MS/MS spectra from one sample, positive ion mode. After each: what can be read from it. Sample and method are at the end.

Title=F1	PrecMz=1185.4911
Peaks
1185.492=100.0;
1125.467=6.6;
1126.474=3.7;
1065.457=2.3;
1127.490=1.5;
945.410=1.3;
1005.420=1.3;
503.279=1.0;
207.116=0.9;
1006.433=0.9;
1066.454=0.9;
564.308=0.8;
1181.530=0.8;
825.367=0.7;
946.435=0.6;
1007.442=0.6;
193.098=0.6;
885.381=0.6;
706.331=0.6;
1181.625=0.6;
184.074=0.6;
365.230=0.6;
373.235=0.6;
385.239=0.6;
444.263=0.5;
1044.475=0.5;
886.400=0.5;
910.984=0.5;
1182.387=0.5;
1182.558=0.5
Mass differences fit C2H4O2 to 1125.467, C6H12O6 to 1005.420. No formula scored well. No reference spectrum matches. Eluted at 4.2 min.

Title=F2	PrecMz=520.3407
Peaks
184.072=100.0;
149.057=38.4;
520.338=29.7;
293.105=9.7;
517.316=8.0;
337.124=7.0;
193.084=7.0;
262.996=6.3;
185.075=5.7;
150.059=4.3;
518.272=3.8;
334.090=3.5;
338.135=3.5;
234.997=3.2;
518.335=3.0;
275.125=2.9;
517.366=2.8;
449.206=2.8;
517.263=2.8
Probably LPC 18:2, C26H50NO7P, as [M+H]+. Confidence 0.75. Eluted at 4.2 min.
Peak assignments: 193.084 C11H13O3+ | 184.072 C5H15NO4P+

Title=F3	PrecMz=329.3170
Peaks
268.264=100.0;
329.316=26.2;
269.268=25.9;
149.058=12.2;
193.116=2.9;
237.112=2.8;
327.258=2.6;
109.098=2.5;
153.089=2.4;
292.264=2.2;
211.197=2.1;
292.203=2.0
Likely N,N-dimethyl-3-(tetradecanoylamino)propan-1-amine oxide, CCCCCCCCCCCCCC(=O)NCCC[N+](C)(C)[O-] or a close isomer (C19H40N2O2, [M+H]+). Confidence 0.72. Eluted at 4.2 min.
Possible structures for C19H40N2O2 [M+H]+ (probability): 0.72 N,N-dimethyl-3-(tetradecanoylamino)propan-1-amine oxide, CCCCCCCCCCCCCC(=O)NCCC[N+](C)(C)[O-] | 0.28 not listed
Peak assignments: 329.316 precursor | 268.264 C17H34NO+

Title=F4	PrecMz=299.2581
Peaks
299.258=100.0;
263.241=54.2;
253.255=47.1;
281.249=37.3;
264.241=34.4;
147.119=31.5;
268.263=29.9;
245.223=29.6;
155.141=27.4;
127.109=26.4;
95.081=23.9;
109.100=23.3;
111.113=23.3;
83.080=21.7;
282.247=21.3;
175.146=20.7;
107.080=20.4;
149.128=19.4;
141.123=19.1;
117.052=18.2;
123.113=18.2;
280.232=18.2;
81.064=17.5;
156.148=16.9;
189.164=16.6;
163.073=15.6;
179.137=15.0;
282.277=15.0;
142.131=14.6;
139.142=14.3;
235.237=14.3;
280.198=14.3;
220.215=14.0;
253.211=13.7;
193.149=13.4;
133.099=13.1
Tentative composition C18H35O3+. Some main peaks are unassigned, so the spectrum may be mixed. Eluted at 4.2 min.

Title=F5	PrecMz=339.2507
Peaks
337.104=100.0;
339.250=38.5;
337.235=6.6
Tentative composition C18H36NaO4+. Some main peaks are unassigned, so the spectrum may be mixed. Eluted at 4.3 min.

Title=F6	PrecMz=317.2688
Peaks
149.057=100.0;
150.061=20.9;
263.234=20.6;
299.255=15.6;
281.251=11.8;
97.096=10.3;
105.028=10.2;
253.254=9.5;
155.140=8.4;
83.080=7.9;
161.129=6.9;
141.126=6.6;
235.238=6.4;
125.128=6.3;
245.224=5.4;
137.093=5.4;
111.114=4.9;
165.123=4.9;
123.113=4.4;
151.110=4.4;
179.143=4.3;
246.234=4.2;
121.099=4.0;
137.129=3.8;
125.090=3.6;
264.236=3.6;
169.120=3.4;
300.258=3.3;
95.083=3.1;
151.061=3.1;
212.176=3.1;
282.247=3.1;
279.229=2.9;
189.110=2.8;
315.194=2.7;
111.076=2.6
Tentative composition C18H37O4+. A better scan would help confirm this. Some main peaks are unassigned, so the spectrum may be mixed. Eluted at 4.3 min.

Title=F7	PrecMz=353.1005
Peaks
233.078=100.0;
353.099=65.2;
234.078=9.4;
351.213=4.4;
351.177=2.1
C18H18NaO6+; most likely C18H18O6 as [M+Na]+. No structure assigned. Confidence 0.90. Eluted at 4.3 min.
Possible structures for C18H18O6 [M+Na]+ (probability): 0.22 O=C(OCCOCCOC(=O)c1ccccc1O)c1ccccc1 (in silico) | 0.78 not listed

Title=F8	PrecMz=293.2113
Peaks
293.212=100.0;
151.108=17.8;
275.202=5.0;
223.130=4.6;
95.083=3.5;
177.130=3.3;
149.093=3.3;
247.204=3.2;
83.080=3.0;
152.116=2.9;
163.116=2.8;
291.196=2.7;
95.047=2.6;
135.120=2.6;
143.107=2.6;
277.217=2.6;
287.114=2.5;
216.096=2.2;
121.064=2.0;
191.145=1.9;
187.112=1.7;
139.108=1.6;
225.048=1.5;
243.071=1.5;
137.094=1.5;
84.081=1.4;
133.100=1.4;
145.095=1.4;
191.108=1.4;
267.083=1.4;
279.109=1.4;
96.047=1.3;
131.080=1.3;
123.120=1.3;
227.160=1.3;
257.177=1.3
Tentative composition C18H29O3+. Eluted at 4.3 min.

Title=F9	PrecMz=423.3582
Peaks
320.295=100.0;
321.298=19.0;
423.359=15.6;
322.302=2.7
Tentatively CCCCCC=CCC=CCCCCCCCC(=O)NCCC[N+](C)(C)CC(=O)[O-] or a related isomer (C25H46N2O3, [M+H]+). Confidence 0.55. Eluted at 4.3 min.
Possible structures for C25H46N2O3 [M+H]+ (probability): 0.55 CCCCCC=CCC=CCCCCCCCC(=O)NCCC[N+](C)(C)CC(=O)[O-] | 0.45 not listed
Peak assignments: 423.359 precursor | 320.295 C21H38NO+

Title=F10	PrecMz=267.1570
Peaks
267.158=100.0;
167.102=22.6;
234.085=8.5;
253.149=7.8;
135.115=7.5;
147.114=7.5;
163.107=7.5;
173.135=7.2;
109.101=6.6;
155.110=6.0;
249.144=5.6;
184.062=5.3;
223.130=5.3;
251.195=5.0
[M+Na]+ of C13H24O4, probably Diethyl azelate, CCOC(=O)CCCCCCCC(=O)OCC. This ion alone may not settle the call. Confidence 0.77. Eluted at 4.3 min.
Peak assignments: 267.158 precursor | 249.144 C13H22NaO3+ | 167.102 C8H16NaO2+ | 109.101 C8H13+

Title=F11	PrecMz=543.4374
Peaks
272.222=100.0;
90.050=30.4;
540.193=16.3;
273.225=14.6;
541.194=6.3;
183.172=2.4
Tentatively 2-(dodecanoylamino)propanoic acid, CCCCCCCCCCCC(=O)NC(C)C(=O)O or a related isomer (C15H29NO3, [2M+H]+). This ion alone may not settle the call. Confidence 0.67. Eluted at 4.4 min.
Peak assignments: 272.222 C15H30NO3+

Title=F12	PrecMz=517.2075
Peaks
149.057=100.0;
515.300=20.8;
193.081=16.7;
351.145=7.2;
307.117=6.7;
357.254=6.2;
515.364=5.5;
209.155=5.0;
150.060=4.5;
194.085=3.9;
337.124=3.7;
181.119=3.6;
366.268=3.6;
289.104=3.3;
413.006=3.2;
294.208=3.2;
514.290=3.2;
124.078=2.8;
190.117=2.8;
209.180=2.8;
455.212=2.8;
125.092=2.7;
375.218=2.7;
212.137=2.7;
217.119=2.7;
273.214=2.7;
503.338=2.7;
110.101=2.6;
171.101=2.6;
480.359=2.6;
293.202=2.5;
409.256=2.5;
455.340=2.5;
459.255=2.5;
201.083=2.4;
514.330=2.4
Tentative composition C27H33O10+. Confidence 0.67. Eluted at 4.4 min.
Possible structures for C27H32O10 [M+H]+ (probability): 0.17 O=C(CCCC(=O)OCCOCCOC(=O)c1ccccc1)OCCOCCOC(=O)c1ccccc1 (in silico) | 0.83 not listed
Peak assignments: 351.145 C18H23O7+ | 307.117 C16H19O6+ | 149.057 C9H9O2+

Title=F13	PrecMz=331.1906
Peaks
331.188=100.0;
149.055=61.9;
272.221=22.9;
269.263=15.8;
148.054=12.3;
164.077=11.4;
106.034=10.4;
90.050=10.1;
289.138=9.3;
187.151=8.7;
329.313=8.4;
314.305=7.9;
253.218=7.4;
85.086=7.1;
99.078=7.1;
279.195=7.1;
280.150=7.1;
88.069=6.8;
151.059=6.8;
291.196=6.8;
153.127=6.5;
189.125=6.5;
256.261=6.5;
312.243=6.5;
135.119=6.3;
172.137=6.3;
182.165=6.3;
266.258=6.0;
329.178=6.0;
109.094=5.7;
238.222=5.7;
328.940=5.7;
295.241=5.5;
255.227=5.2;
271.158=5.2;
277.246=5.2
Tentative composition C20H27O4+. A better scan would help confirm this. Some main peaks are unassigned, so the spectrum may be mixed. Eluted at 4.4 min.

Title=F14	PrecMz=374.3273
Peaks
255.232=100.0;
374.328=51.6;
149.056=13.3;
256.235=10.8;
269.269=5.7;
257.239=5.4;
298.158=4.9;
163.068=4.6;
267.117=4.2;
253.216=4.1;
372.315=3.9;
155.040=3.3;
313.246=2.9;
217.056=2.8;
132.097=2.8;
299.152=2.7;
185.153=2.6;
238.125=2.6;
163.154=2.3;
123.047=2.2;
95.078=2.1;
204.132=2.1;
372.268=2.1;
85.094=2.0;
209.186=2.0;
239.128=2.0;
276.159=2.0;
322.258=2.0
Tentative composition C21H44NO4+. A better scan would help confirm this. Confidence 0.88. Eluted at 4.4 min.
Peak assignments: 374.328 precursor | 255.232 C16H31O2+

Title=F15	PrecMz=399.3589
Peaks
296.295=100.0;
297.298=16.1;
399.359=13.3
Likely pendecamaine, CCCCCCCCCCCCCCCC(=O)NCCC[N+](C)(C)CC(=O)[O-] or a close isomer (C23H46N2O3, [M+H]+). Likely class: Carboxylic acids and derivatives. Confidence 0.80. Eluted at 4.4 min.
Possible structures for C23H46N2O3 [M+H]+ (probability): 0.80 pendecamaine, CCCCCCCCCCCCCCCC(=O)NCCC[N+](C)(C)CC(=O)[O-] | 0.20 not listed
Peak assignments: 399.359 precursor | 296.295 C19H38NO+

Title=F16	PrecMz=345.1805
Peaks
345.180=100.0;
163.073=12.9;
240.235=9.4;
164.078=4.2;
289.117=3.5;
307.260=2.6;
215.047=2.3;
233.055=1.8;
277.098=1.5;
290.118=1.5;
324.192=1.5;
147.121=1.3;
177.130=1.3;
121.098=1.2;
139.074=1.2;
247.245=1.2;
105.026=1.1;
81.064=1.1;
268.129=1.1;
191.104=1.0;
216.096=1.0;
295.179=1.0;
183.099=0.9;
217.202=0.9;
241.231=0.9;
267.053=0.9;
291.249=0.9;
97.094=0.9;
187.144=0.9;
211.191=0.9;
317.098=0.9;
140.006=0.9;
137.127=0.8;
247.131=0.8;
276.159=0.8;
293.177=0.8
Tentative composition C19H25N2O4+. Eluted at 4.4 min.

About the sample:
Sample origin: Homo sapiens
Acquired on: maXis
Run details: clinical group: healthy; material: skin
Title: DrugMetabolism
Tags: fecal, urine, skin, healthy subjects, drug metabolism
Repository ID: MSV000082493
